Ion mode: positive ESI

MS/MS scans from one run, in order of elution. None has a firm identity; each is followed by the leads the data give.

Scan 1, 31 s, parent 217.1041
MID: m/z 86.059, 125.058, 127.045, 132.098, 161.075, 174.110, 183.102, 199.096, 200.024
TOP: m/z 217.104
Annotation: Best ion formula, uncertain: C6H13N6O3+.

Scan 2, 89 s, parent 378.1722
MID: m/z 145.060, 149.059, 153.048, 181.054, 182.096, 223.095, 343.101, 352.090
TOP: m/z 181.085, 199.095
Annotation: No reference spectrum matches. No formula scored well. By mass alone: 145.060 C5H9N2O3+.

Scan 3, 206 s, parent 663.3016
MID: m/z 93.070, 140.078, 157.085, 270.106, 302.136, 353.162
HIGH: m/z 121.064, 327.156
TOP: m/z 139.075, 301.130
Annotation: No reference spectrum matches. No formula scored well. By mass alone: 121.064 C8H9O+, 93.070 C7H9+.

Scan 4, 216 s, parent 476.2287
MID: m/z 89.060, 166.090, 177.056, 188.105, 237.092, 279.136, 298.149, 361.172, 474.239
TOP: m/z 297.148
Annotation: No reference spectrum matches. No formula scored well. By mass alone: 89.060 C4H9O2+.

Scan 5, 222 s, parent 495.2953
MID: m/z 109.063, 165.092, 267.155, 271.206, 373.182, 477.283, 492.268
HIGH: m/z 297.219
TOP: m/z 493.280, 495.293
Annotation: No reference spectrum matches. No formula scored well. Precursor loses H2O to 477.283.

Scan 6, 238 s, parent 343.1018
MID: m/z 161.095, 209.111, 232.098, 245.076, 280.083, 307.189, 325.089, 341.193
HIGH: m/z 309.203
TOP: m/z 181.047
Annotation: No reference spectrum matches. No formula scored well. Precursor loses H2O to 325.089.

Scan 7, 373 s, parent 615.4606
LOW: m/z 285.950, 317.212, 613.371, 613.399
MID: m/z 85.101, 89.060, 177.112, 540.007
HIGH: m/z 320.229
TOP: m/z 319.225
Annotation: Best ion formula, uncertain: C36H64NaO6+. This scan alone may not settle the call.
Peak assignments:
  85.101 C6H13+
  317.212 C20H29O3+
